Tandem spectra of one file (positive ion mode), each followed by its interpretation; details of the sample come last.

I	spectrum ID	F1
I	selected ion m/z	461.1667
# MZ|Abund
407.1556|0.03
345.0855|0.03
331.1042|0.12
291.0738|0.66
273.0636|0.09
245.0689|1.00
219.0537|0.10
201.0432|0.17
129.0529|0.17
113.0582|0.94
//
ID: Candidate ion formulas, none certain: C21H25N4O8+ (score 0.19, explains 85%). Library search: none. Eluted at 6.0 min.

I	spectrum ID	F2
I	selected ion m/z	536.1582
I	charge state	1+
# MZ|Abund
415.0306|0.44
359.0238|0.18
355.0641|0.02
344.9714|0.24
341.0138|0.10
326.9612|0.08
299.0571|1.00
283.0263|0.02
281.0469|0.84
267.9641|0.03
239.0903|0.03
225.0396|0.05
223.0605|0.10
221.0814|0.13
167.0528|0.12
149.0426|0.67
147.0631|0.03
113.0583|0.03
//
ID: Reads as siloxane background ion. (p = 0.95). Eluted at 6.0 min.

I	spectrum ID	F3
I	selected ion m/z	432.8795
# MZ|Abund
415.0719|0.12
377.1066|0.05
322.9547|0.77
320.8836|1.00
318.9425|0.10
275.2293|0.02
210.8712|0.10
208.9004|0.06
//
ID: Reads as inorganic or metal-containing ion. (p = 0.65). Eluted at 6.4 min.

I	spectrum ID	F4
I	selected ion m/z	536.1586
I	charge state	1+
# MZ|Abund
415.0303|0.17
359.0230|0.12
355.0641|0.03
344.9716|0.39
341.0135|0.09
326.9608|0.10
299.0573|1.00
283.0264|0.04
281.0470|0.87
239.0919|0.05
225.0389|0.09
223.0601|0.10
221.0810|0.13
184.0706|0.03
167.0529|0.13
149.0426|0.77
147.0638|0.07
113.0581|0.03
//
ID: Reads as siloxane background ion. (p = 0.95). Eluted at 7.4 min.

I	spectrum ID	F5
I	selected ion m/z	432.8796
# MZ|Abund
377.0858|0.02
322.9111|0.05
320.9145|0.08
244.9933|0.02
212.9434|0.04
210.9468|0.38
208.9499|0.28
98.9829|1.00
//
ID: Reads as inorganic or metal-containing ion. (p = 0.80). Eluted at 7.5 min.

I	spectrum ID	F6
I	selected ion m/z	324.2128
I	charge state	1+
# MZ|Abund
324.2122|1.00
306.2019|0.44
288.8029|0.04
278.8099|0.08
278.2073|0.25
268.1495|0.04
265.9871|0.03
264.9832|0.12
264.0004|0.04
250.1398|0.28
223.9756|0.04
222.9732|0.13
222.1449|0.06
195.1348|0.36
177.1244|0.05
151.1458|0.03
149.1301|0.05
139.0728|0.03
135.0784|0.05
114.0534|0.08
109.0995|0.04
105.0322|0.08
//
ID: Losses from the precursor: H2O to 306.2019, CH2O2 to 278.2073. Candidate ion formulas, none certain: C13H30N3O6+ (score 0.27, explains 53%). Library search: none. Eluted at 7.5 min.

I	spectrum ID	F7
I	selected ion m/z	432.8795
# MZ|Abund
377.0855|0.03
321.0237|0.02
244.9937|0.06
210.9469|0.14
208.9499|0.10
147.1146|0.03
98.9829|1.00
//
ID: Reads as inorganic or metal-containing ion. (p = 0.80). Eluted at 8.7 min.

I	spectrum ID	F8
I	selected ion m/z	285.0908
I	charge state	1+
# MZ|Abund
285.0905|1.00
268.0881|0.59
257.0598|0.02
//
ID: Candidate ion formulas, none certain: C20H13O2+ (score 0.89, explains 86%). The first would be C20H12O2 as [M+H]+. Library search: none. Eluted at 8.7 min.

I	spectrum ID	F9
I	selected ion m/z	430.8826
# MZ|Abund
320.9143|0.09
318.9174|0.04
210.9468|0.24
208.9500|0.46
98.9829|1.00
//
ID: Reads as inorganic or metal-containing ion. (p = 0.80). Eluted at 8.8 min.

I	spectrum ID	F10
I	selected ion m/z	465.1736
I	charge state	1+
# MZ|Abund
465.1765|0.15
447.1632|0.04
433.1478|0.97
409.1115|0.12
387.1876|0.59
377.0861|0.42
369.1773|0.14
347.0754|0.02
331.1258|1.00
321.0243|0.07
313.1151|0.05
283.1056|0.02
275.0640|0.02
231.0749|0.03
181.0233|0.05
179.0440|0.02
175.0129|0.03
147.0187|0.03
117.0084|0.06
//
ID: Losses from the precursor: CH4O to 433.1478, C4H8 to 409.1115. No confident formula. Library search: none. Eluted at 8.9 min.

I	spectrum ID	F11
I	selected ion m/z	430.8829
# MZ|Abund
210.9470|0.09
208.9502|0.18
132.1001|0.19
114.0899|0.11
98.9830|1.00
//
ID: Reads as inorganic or metal-containing ion. (p = 0.80). Eluted at 9.9 min.

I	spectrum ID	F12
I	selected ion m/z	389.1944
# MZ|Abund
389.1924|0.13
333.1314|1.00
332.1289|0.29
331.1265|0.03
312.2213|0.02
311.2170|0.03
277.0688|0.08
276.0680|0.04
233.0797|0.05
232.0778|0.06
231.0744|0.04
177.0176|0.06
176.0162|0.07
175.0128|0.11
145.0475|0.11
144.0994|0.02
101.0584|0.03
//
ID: Ion formula probably C20H30NaO6+. (p = 0.58). Eluted at 10.3 min.
Peaks: 145.0475 = C4H10NaO4+; 177.0176 = C9H5O4+; 277.0688 = C12H14NaO6+; 333.1314 = C16H22NaO6+; 389.1924 = C20H30NaO6+ precursor

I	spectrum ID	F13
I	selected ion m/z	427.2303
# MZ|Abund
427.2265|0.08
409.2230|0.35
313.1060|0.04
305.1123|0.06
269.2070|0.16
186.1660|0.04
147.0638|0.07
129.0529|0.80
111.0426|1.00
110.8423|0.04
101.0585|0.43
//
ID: No confident formula. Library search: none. Eluted at 10.5 min.

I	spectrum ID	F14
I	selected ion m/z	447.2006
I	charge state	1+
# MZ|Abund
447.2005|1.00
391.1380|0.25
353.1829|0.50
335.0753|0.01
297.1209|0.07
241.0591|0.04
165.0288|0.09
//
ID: Losses from the precursor: C4H8 to 391.1380. Candidate ion formulas, none certain: C23H28N4NaO4+ (score 0.08, explains 93%). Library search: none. Eluted at 10.6 min.

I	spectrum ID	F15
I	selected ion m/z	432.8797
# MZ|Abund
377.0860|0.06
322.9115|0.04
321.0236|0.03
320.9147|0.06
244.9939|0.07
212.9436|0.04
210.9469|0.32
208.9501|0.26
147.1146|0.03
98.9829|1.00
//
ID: Reads as inorganic or metal-containing ion. (p = 0.80). Eluted at 10.8 min.

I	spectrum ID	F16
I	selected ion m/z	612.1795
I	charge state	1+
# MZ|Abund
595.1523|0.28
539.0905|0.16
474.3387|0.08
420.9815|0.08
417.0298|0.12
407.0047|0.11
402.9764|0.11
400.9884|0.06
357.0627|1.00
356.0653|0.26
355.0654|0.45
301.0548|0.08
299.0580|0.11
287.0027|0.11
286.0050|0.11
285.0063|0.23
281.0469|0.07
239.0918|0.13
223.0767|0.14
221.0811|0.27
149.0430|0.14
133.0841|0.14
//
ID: Reads as siloxane background ion. A better scan would help confirm this. (p = 0.75). Eluted at 11.2 min.

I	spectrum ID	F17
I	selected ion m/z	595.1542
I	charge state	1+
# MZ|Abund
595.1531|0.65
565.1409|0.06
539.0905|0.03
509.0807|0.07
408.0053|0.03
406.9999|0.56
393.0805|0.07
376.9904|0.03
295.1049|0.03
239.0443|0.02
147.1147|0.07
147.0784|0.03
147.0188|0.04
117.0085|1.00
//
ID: Candidate ion formulas, none certain: C27H28N2NaO12+ (score 0.10, explains 98%). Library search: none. Eluted at 11.3 min.

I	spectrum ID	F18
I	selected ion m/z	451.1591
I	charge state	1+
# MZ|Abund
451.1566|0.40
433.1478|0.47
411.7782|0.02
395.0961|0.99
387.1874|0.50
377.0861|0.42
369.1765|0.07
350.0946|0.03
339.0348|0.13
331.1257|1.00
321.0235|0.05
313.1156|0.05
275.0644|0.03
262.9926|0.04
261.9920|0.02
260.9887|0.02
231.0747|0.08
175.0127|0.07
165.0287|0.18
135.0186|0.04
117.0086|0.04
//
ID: Losses from the precursor: H2O to 433.1478, C4H8 to 395.0961. No confident formula. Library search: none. Eluted at 12.3 min.

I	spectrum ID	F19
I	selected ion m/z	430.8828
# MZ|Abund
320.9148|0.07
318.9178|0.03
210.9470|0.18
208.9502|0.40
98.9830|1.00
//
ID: Reads as inorganic or metal-containing ion. (p = 0.80). Eluted at 12.3 min.

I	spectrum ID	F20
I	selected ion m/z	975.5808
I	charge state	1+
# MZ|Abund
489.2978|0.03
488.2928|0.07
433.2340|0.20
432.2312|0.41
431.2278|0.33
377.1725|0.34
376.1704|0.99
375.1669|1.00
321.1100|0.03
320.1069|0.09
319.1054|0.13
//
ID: Ion formula probably C54H82N2NaO12+. What was isolated is the M+2 isotope of that ion. (p = 0.50). Eluted at 13.8 min.

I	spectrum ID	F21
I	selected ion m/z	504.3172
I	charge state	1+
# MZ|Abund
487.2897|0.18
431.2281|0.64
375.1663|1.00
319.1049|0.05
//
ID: Losses from the precursor: NH3 to 487.2897. Candidate ion formulas, none certain: C25H46NO9+ (score 0.78, explains 84%); C26H50NO4S2+ (score 0.16, explains 92%). The first would be C25H42O9 as [M+NH4]+. Assuming C25H46NO9+: fragment formulas: 487.2897 C25H43O9+, 431.2281 C21H35O9+, 375.1663 C17H27O9+. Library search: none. Eluted at 14.4 min.

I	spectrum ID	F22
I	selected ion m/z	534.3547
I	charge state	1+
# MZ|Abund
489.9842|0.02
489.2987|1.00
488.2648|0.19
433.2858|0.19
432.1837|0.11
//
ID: Losses from the precursor: C2H7N to 489.2987. Candidate ion formulas, none certain: C27H53NO7P+ (score 0.42, explains 61%). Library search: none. Eluted at 14.5 min.

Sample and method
Sample origin: Homo sapiens
Acquired on: LTQ Orbitrap Velos
Study design: Human Calu-3 lung cells were infected with pandemic H1N1 influenza virus (Cal04) or mock-infected, and lipids were profiled over a time course. Five biological replicates per condition and time point were collected.
Treatment: pandemic H1N1 influenza virus (Cal04)
Extract: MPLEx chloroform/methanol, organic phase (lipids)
Time: 0 h
Method: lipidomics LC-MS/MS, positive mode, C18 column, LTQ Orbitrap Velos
Strain: Calu-3
Material: cultured lung cells, lipid extract
Project: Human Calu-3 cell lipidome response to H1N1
Tags: omics, lipidomics, H7N9
